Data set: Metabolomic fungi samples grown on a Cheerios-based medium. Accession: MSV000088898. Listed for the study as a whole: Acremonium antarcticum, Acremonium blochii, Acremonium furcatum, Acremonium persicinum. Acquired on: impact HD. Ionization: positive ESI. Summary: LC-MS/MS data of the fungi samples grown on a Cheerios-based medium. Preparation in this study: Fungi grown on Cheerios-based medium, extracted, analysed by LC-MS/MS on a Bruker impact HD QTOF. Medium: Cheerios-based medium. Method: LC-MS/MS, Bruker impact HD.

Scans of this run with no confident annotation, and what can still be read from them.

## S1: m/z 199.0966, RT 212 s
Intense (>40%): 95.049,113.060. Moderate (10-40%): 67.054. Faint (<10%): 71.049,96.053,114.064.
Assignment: C10H15O4+; most likely C10H14O4 as [M+H]+. No structure assigned. Estimated probability 0.79.
Peak assignments: 67.054: C5H7+; 71.049: C4H7O+; 95.049: C6H7O+; 113.060: C6H9O2+ (C4H6O2 lost)

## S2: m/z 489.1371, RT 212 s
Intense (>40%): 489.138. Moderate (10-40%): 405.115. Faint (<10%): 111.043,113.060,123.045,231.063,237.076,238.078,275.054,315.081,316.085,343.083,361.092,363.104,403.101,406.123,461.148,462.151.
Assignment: Best ion formula, uncertain: C22H26NaO11+. Estimated probability 0.51.
Peak assignments: 111.043: C6H7O2+; 113.060: C6H9O2+; 237.076: C12H13O5+; 315.081: C15H16NaO6+; 343.083: C18H15O7+; 361.092: C18H17O8+; 489.138: precursor

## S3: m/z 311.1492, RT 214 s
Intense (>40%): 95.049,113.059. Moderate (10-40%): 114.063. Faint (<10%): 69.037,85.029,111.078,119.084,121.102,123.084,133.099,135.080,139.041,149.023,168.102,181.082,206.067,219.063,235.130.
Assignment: C16H23O6+; most likely C16H22O6 as [M+H]+. No structure assigned. Estimated probability 0.89.
Ranked candidates for C16H22O6 [M+H]+: 14-deoxymacrosphelide C, CC1CC=CC(=O)OC(C)CC(=O)OC(C)CC=CC(=O)O1 (38%); none of these (62%)
Peak assignments: 85.029: C4H5O2+; 95.049: C6H7O+; 113.059: C6H9O2+; 119.084: C9H11+; 121.102: C9H13+; 135.080: C9H11O+; 149.023: C8H5O3+

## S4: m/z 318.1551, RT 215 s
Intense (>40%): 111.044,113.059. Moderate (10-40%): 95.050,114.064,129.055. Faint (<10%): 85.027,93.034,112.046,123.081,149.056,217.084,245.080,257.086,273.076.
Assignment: Best ion formula, uncertain: C14H24NO7+. Estimated probability 0.71.
Peak assignments: 85.027: C4H5O2+; 93.034: C6H5O+; 95.050: C6H7O+; 111.044: C6H7O2+; 113.059: C6H9O2+; 129.055: C6H9O3+; 217.084: C13H13O3+

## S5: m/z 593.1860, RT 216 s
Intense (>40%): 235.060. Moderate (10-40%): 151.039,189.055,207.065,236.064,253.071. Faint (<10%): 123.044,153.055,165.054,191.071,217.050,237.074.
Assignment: C28H33O14+; most likely C28H32O14 as [M+H]+. No structure assigned. Estimated probability 0.80.
Peak assignments: 151.039: C8H7O3+; 153.055: C8H9O3+; 165.054: C9H9O3+; 189.055: C11H9O3+; 191.071: C11H11O3+; 207.065: C11H11O4+; 217.050: C12H9O4+; 235.060: C12H11O5+; 237.074: C12H13O5+; 253.071: C12H13O6+

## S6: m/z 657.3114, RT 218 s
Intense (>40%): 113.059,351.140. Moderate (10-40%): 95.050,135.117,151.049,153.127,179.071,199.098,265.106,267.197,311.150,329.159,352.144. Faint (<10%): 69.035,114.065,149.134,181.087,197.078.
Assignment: Best ion formula, uncertain: C32H49O14+. Estimated probability 0.58.
Peak assignments: 95.050: C6H7O+; 113.059: C6H9O2+; 135.117: C10H15+; 153.127: C10H17O+; 179.071: C10H11O3+; 181.087: C10H13O3+; 265.106: C14H17O5+; 267.197: C16H27O3+; 311.150: C16H23O6+; 329.159: C16H25O7+; 351.140: C18H23O7+

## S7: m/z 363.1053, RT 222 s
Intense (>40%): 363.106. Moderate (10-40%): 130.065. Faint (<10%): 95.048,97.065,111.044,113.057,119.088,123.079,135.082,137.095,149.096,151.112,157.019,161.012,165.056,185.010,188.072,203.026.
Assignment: Ion formula C18H19O8+; adduct and structure open. This scan alone may not settle the call.

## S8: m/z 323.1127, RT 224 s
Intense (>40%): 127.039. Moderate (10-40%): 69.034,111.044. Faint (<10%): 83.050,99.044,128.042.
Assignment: Candidate ion formulas, none certain: C16H19O7+ 0.88. If right, neutral C16H18O7, [M+H]+. Assuming C16H19O7+: fragment formulas: 127.039 C6H7O3+, 111.044 C6H7O2+, 99.044 C5H7O2+, 83.050 C5H7O+, 69.034 C4H5O+.

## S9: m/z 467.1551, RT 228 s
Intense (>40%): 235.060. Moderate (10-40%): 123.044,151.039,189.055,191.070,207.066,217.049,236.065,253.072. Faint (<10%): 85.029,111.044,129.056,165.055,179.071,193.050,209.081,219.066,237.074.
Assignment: Best ion formula, uncertain: C22H27O11+. Estimated probability 0.58.
Peak assignments: 85.029: C4H5O2+; 111.044: C6H7O2+; 129.056: C6H9O3+; 151.039: C8H7O3+; 165.055: C9H9O3+; 179.071: C10H11O3+; 189.055: C11H9O3+; 191.070: C11H11O3+; 193.050: C10H9O4+; 207.066: C11H11O4+; 209.081: C11H13O4+; 217.049: C12H9O4+; 219.066: C12H11O4+; 235.060: C12H11O5+; 237.074: C12H13O5+; 253.072: C12H13O6+

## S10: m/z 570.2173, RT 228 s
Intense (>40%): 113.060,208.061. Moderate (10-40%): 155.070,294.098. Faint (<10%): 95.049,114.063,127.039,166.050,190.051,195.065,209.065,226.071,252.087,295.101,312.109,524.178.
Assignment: Best ion formula, uncertain: C26H36NO13+. Estimated probability 0.82.
Peak assignments: 95.049: C6H7O+; 113.060: C6H9O2+; 127.039: C6H7O3+; 155.070: C8H11O3+; 166.050: C8H8NO3+; 195.065: C10H11O4+; 208.061: C10H10NO4+; 226.071: C10H12NO5+; 252.087: C12H14NO5+; 294.098: C14H16NO6+; 312.109: C14H18NO7+; 524.178: C24H30NO12+ (C2H6O lost)

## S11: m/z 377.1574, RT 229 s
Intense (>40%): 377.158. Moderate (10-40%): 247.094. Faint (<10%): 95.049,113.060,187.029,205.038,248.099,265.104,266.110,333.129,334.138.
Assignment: Best ion formula, uncertain: C18H26NaO7+. Estimated probability 0.88.
Peak assignments: 95.049: C6H7O+; 113.060: C6H9O2+; 265.104: C12H18NaO5+; 333.129: C16H22NaO6+ (C2H4O lost); 377.158: precursor

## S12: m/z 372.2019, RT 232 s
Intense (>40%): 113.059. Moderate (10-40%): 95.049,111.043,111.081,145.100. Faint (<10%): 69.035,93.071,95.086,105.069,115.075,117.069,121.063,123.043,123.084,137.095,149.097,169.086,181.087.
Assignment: Best ion formula, uncertain: C18H30NO7+. Estimated probability 0.84.
Peak assignments: 93.071: C7H9+; 95.049: C6H7O+; 95.086: C7H11+; 105.069: C8H9+; 111.043: C6H7O2+; 111.081: C7H11O+; 113.059: C6H9O2+; 115.075: C6H11O2+; 117.069: C9H9+; 137.095: C9H13O+; 145.100: C11H13+; 169.086: C9H13O3+; 181.087: C10H13O3+

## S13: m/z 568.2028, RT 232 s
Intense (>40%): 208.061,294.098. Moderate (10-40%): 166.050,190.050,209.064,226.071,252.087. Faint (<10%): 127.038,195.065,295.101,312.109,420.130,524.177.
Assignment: Best ion formula, uncertain: C26H34NO13+. Estimated probability 0.83.
Peak assignments: 127.038: C6H7O3+; 166.050: C8H8NO3+; 190.050: C10H8NO3+; 195.065: C10H11O4+; 208.061: C10H10NO4+; 226.071: C10H12NO5+; 252.087: C12H14NO5+; 294.098: C14H16NO6+; 312.109: C14H18NO7+; 420.130: C20H22NO9+; 524.177: C24H30NO12+ (C2H4O lost)

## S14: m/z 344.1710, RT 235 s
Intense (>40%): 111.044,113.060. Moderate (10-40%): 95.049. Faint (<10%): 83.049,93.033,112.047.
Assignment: Best ion formula, uncertain: C16H26NO7+. Estimated probability 0.81.
Peak assignments: 83.049: C5H7O+; 93.033: C6H5O+; 95.049: C6H7O+; 111.044: C6H7O2+; 113.060: C6H9O2+

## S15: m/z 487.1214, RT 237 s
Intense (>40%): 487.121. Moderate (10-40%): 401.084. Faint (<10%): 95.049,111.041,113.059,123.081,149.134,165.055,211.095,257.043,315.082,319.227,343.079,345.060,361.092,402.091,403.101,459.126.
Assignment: Neutral losses: CO to 459.126. Candidate ion formulas, none certain: C22H24NaO11+ 0.29.
